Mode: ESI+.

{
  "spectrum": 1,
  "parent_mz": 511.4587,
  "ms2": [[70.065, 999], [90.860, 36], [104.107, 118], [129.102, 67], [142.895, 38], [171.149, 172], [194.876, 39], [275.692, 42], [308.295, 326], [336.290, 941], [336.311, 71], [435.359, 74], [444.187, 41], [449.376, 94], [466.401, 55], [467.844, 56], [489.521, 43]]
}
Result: Ranked ion formulas (unconfirmed): C29H59N4O3+ 0.62. If right, neutral C29H58N4O3, [M+H]+. Under C29H59N4O3+: peaks explained: 466.401 C27H52N3O3+, 336.290 C21H38NO2+, 308.295 C20H38NO+, 171.149 C9H19N2O+, 129.102 C6H13N2O+, 104.107 C5H14NO+, 70.065 C4H8N+. Elutes at 187 s. CE 35.

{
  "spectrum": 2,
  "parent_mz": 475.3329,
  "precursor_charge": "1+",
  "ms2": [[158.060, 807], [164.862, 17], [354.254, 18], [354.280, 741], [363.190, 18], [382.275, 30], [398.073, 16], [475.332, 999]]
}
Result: Ranked ion formulas (unconfirmed): C31H43N2O2+ 0.51. If right, neutral C31H42N2O2, [M+H]+. Under C31H43N2O2+: peaks explained: 354.280 C24H36NO+, 158.060 C10H8NO+. Elutes at 187 s. CE 35.

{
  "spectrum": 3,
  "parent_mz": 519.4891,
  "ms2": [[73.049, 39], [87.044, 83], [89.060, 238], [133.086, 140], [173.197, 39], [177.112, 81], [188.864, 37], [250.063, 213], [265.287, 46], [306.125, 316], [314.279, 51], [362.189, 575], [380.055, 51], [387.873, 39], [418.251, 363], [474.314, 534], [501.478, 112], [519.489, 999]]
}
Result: Mass differences fit H2O to 501.478. Low-mass fragments fit 89.060 C4H9O2+, 87.044 C4H7O2+. Often a marker: 89.060 (polyethylene glycol unit); isomers are possible. Elutes at 187 s. CE 35.

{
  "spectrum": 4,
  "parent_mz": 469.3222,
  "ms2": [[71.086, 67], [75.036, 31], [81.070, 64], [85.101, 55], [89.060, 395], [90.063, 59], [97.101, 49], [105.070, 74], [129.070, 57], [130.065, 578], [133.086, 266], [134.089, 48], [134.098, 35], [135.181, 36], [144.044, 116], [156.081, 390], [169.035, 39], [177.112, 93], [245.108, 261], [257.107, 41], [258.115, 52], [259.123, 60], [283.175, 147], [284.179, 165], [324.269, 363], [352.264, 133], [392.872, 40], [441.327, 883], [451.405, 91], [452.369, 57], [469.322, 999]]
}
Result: Mass differences fit CO to 441.327. Low-mass fragments fit 156.081 C11H10N+, 130.065 C9H8N+, 129.070 C10H9+, 105.070 C8H9+, 97.101 C7H13+, 89.060 C4H9O2+, 85.101 C6H13+, 81.070 C6H9+, 71.086 C5H11+. Often a marker: 130.065 (indole methylene), 89.060 (polyethylene glycol unit); isomers are possible. The spectrum may be mixed. Elutes at 187 s. CE 35.

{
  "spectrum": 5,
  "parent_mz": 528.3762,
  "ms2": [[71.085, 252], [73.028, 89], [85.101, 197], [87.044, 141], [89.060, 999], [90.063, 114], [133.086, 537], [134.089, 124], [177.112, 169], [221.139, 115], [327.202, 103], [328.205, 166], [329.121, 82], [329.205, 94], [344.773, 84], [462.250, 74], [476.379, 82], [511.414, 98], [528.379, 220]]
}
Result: Low-mass fragments fit 89.060 C4H9O2+, 87.044 C4H7O2+, 85.101 C6H13+, 73.028 C3H5O2+, 71.085 C5H11+. Often a marker: 89.060 (polyethylene glycol unit); isomers are possible. Elutes at 188 s. CE 35.

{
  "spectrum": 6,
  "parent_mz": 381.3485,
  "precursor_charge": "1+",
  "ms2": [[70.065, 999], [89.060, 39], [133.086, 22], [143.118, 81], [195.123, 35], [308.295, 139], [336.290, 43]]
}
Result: Ranked ion formulas (unconfirmed): C23H45N2O2+ 0.73. Under C23H45N2O2+: main product ions: 336.290 C21H38NO2+, 308.295 C20H38NO+, 143.118 C7H15N2O+, 70.065 C4H8N+. Elutes at 188 s. CE 35.

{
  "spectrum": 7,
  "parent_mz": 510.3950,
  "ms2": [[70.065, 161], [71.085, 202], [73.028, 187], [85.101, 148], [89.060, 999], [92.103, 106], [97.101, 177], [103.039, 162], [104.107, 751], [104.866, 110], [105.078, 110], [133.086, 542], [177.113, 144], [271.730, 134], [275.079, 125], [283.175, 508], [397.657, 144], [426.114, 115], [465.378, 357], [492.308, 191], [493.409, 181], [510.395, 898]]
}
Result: Low-mass fragments fit 104.107 C5H14NO+, 103.039 C4H7O3+, 97.101 C7H13+, 89.060 C4H9O2+, 85.101 C6H13+, 73.028 C3H5O2+, 71.085 C5H11+, 70.065 C4H8N+. Often a marker: 104.107 (choline), 89.060 (polyethylene glycol unit), 70.065 (proline immonium); isomers are possible. The spectrum may be mixed. Elutes at 188 s. CE 35.

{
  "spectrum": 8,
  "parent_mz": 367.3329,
  "ms2": [[67.890, 44], [67.892, 43], [70.065, 47, "C4H8N+"], [72.081, 999, "C4H10N+"], [84.081, 175, "C5H10N+"], [86.968, 39], [105.041, 37], [112.075, 46, "C6H10NO+"], [129.102, 642, "C6H13N2O+"], [153.094, 38], [228.004, 40], [349.329, 188], [360.034, 46]]
}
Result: C22H43N2O2+; most likely C22H42N2O2 as [M+H]+. No structure assigned. Estimated probability 0.71. Elutes at 189 s. CE 35.
Candidates for C22H42N2O2 [M+H]+, with the chance of each: CCCCCCCCCCCCCCCC(=O)NCC(=O)N1CCCC1 (in silico), p=14%; something else, p=86%

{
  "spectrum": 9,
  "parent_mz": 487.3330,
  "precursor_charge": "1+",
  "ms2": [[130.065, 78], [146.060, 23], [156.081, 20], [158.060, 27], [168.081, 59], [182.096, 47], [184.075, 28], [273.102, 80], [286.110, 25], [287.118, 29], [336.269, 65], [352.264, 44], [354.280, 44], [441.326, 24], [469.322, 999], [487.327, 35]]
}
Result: Mass differences fit H2O to 469.322. Ranked ion formulas (unconfirmed): C32H43N2O2+ 0.83. If right, neutral C32H42N2O2, [M+H]+. Under C32H43N2O2+: fragment formulas: 469.322 C32H41N2O+, 354.280 C24H36NO+, 352.264 C24H34NO+, 336.269 C24H34N+, 273.102 C18H13N2O+, 182.096 C13H12N+, 168.081 C12H10N+, 130.065 C9H8N+. Elutes at 189 s. CE 35.

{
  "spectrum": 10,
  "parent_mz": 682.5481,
  "ms2": [[80.054, 70], [85.101, 139, "C6H13+"], [86.096, 841, "C5H12N+"], [87.044, 194, "C4H7O2+"], [89.060, 999], [90.063, 82], [90.961, 49], [111.117, 46, "C8H15+"], [117.091, 110, "C6H13O2+"], [133.086, 598], [155.118, 56, "C8H15N2O+"], [171.149, 48, "C9H19N2O+"], [177.112, 239], [178.116, 62], [185.165, 150, "C10H21N2O+"], [192.836, 42], [213.160, 115, "C11H21N2O2+"], [217.155, 809, "C10H21N2O3+"], [221.139, 88], [222.141, 46], [280.264, 55, "C18H34NO+"], [292.887, 45], [308.258, 63, "C19H34NO2+"], [330.238, 132, "C16H32N3O4+"], [375.336, 47, "C24H43N2O+"], [393.348, 447, "C24H45N2O2+"], [399.259, 49, "C19H35N4O5+"], [421.343, 519, "C25H45N2O3+"], [438.370, 98, "C25H48N3O3+"], [439.354, 123, "C25H47N2O4+"], [491.720, 45], [492.416, 89, "C29H54N3O3+"], [497.274, 43], [538.422, 541, "C30H56N3O5+"], [609.496, 167, "C34H65N4O5+ (C3H7NO lost)"], [637.490, 425, "C35H65N4O6+ (C2H7N lost)"]]
}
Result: Tentative composition C37H72N5O6+. This spectrum alone may not be enough to confirm it. Estimated probability 0.69. The spectrum may be mixed. Elutes at 190 s. CE 35.

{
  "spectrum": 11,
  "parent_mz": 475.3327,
  "ms2": [[158.060, 247, "C10H8NO+"], [237.102, 52, "C15H13N2O+"], [354.280, 304, "C24H36NO+"], [405.421, 24], [447.301, 22], [447.338, 783, "C30H43N2O+ (CO lost)"], [447.374, 29], [475.332, 999, "C31H43N2O2+ (precursor)"]]
}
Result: Tentative composition C31H43N2O2+. Estimated probability 0.68. Elutes at 191 s. CE 35.

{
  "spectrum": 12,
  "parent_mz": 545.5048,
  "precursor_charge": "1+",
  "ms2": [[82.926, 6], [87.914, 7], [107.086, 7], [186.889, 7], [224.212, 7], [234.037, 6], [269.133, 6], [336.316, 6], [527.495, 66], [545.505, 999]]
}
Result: Mass differences fit H2O to 527.495. Ranked ion formulas (unconfirmed): C35H65N2O2+ 0.92. If right, neutral C35H64N2O2, [M+H]+. Under C35H65N2O2+: peaks explained: 527.495 C35H63N2O+, 107.086 C8H11+. Elutes at 191 s. CE 35.

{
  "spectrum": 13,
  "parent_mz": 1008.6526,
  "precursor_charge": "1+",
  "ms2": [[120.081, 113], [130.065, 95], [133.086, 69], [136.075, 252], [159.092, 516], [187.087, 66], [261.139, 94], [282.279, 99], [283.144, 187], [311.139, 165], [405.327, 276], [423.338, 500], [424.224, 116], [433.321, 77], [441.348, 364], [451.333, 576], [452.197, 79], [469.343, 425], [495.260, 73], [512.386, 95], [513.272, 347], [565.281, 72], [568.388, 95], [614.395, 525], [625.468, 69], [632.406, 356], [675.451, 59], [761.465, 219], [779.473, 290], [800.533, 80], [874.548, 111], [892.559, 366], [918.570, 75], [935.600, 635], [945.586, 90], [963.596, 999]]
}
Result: Low-mass fragments fit 159.092 C10H11N2+, 136.075 C8H10NO+, 130.065 C9H8N+, 120.081 C8H10N+. Often a marker: 159.092 (tryptophan immonium), 136.075 (tyrosine immonium); isomers are possible. Elutes at 191 s. CE 35.

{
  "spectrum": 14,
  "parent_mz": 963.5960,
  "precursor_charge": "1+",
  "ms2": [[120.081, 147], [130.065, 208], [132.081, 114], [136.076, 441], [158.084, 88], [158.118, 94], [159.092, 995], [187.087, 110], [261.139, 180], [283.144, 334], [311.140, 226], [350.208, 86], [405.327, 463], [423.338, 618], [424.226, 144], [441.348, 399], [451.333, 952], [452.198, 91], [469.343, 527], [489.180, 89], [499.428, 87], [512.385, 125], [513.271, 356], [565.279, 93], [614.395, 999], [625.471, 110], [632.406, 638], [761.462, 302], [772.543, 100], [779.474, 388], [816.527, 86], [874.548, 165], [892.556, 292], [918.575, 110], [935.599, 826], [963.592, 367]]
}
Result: Mass differences fit CO to 935.599, CH3NO to 918.575. Low-mass fragments fit 159.092 C10H11N2+, 158.118 C8H16NO2+, 136.076 C8H10NO+, 132.081 C9H10N+, 130.065 C9H8N+, 120.081 C8H10N+. Often a marker: 159.092 (tryptophan immonium), 136.076 (tyrosine immonium), 130.065 (indole methylene); isomers are possible. Elutes at 191 s. CE 35.

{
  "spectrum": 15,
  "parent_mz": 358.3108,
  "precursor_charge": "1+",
  "ms2": [[105.070, 999, "C8H9+"], [122.096, 484, "C8H12N+"], [278.286, 267], [284.244, 260], [358.309, 378, "C24H40NO+ (precursor)"]]
}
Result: C24H40NO+; most likely C24H39NO as [M+H]+. No structure assigned. Estimated probability 0.81. Elutes at 192 s. CE 35.
Candidates for C24H41NO2 [M+H-H2O]+, with the chance of each: 9-hydroxy-N-(2-phenylethyl)hexadecanamide, CCCCCCCC(O)CCCCCCCC(=O)NCCc1ccccc1, p=14%; something else, p=86%

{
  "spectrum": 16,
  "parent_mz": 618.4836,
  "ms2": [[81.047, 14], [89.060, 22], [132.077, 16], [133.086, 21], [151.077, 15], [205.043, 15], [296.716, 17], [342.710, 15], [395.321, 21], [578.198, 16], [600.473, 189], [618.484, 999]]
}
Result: Mass differences fit H2O to 600.473. Low-mass fragments fit 89.060 C4H9O2+. Elutes at 192 s. CE 35.

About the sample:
Organism or sample type: Homo sapiens
MS platform: Obitrap ID-X Tribrid
Study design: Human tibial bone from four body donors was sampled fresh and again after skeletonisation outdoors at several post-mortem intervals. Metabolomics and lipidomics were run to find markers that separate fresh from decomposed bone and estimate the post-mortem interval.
Sample metadata: clinical group: deceased body donor; time: 834 days post-mortem; decomposition stage: Skeletonised; method: reversed-phase C18, positive ESI, lipidomics; material: tibial bone
Project: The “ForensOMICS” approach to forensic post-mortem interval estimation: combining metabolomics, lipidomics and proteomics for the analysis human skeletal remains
